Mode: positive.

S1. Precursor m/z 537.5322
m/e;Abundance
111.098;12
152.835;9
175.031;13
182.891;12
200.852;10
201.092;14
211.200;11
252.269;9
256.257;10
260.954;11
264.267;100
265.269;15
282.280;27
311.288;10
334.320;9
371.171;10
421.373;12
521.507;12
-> Candidate ion formulas, none certain: C34H69N2O2+, score 0.09. Retention time: 747 s.

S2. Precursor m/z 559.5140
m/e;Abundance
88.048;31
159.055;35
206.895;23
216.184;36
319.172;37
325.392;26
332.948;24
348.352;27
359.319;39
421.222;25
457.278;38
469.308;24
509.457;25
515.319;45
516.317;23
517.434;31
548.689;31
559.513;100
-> Ion formula probably C34H68N2NaO2+. Another ion of the same compound would help confirm this. Retention time: 672 s.

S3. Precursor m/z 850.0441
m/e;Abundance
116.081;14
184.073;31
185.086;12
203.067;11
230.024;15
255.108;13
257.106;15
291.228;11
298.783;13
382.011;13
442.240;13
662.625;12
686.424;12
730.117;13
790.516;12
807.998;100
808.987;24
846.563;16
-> Losses from the precursor: C3H6 to 807.998. By mass alone: 116.081 C4H10N3O+. Retention time: 608 s.

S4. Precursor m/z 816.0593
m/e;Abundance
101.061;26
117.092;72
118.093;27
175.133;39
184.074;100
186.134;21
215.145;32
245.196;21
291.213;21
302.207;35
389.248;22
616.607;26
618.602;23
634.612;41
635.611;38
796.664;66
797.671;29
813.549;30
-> By mass alone: 117.092 C6H13O2+, 101.061 C5H9O2+. Retention time: 610 s.

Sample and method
Species named by the depositors: Homo sapiens
Acquired on: maXis
Preparation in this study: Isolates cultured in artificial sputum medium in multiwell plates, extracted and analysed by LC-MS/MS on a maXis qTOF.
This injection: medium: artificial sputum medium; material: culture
Project: CF Strains ASM Media
Repository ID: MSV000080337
